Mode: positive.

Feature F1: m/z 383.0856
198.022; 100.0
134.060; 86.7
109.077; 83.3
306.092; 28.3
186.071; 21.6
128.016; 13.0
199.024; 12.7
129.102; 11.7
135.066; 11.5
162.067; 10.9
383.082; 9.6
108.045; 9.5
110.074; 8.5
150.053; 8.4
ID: Low-mass fragments fit 109.077 C6H9N2+, 108.045 C6H6NO+. Formula: undetermined. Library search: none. tR 193 s.

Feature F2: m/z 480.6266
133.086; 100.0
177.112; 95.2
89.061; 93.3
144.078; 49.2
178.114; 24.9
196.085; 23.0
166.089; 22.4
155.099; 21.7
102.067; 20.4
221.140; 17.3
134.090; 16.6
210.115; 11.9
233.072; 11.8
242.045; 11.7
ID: Low-mass fragments fit 133.086 C6H13O3+, 89.061 C4H9O2+. Formula: undetermined. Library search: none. tR 257 s.

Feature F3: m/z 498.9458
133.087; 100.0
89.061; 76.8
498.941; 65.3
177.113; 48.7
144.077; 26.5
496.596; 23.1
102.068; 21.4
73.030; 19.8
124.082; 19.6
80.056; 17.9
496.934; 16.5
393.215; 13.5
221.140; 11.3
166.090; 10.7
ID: Low-mass fragments fit 144.077 C5H10N3O2+, 89.061 C4H9O2+. Formula: undetermined. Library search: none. tR 260 s.

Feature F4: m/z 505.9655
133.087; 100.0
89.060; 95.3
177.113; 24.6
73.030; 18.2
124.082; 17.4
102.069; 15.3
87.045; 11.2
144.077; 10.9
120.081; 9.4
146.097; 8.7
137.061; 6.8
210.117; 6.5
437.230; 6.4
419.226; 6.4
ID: Low-mass fragments fit 146.097 C10H12N+, 144.077 C5H10N3O2+, 137.061 C8H9O2+, 133.087 C6H13O3+, 120.081 C8H10N+, 89.060 C4H9O2+, 87.045 C4H7O2+. Formula: undetermined. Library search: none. tR 261 s.

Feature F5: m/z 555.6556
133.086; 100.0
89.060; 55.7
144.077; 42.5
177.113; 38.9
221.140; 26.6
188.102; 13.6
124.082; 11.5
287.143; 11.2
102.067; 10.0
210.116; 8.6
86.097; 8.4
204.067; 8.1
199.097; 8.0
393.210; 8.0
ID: Low-mass fragments fit 144.077 C5H10N3O2+, 133.086 C6H13O3+, 89.060 C4H9O2+, 86.097 C5H12N+. Formula: undetermined. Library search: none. tR 265 s.

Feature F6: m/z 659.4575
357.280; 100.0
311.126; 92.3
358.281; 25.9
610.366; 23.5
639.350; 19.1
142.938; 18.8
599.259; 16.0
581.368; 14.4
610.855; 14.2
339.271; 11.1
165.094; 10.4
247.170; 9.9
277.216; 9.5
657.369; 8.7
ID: Formula: undetermined. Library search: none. tR 360 s.

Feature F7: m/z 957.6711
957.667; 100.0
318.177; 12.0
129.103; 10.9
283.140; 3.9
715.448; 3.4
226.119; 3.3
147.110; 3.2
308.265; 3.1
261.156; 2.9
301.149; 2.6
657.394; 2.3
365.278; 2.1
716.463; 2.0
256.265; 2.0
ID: Low-mass fragments fit 129.103 C6H13N2O+. Formula: undetermined. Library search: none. tR 512 s.

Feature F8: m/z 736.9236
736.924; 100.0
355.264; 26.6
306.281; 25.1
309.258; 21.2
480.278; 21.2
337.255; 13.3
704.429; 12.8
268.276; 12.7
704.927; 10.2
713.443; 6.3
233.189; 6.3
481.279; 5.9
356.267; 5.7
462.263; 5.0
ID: Formula: undetermined. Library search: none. tR 532 s.

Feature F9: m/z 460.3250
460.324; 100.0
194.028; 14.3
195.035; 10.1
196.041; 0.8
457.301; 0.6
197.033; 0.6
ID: Formula candidates: C28H46NO2S+ (score 0.54, explains 92%). The first would be C28H45NO2S as [M+H]+. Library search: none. tR 638 s.

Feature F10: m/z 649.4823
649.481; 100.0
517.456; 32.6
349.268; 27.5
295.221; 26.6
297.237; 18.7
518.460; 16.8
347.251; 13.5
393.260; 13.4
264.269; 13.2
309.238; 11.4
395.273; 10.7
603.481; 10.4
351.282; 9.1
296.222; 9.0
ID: Formula candidates: C34H69N2O7S+ (score 0.78, explains 92%). If C34H69N2O7S+: fragments: 603.481 C33H67N2O5S+, 517.456 C33H61N2S+, 393.260 C18H37N2O7+, 349.268 C21H37N2S+, 347.251 C21H35N2S+, 297.237 C17H33N2S+, 295.221 C17H31N2S+, 264.269 C18H34N+. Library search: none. tR 646 s.

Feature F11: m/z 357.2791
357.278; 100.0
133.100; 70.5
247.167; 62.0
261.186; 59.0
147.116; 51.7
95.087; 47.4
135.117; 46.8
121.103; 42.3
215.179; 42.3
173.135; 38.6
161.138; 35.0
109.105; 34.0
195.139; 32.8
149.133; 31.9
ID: The ion is C24H37O2+. tR 687 s.

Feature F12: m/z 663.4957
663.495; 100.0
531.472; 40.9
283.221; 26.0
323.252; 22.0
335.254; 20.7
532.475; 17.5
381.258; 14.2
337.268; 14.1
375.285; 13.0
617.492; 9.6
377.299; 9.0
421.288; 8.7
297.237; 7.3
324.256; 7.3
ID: Mass differences fit CH2O2 to 617.492. Formula: undetermined. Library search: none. tR 688 s.

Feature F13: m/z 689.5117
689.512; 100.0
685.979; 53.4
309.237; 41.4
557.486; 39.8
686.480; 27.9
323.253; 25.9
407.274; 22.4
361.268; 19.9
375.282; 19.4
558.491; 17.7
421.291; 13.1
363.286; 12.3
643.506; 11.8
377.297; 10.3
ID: Mass differences fit CH2O2 to 643.506. Formula: undetermined. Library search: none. tR 689 s.

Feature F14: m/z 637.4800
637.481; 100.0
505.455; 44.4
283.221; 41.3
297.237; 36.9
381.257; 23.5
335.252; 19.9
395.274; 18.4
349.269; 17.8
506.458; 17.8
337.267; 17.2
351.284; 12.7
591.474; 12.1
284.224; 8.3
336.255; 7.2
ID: Mass differences fit CH2O2 to 591.474. Formula: undetermined. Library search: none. tR 692 s.

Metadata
Sample origin: Homo sapiens
Mass spectrometer: maXis
Preparation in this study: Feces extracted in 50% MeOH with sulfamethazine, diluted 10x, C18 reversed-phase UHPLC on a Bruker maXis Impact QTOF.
This injection: material: feces; extract: 50% methanol; clinical group: HIV infection with opioid and methamphetamine addiction; treatment: with buffer; method: C18 RP-UHPLC, Bruker maXis Impact
Dataset: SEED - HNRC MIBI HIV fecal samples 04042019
Keywords: CMI, SEED, HIV, fecal, Human
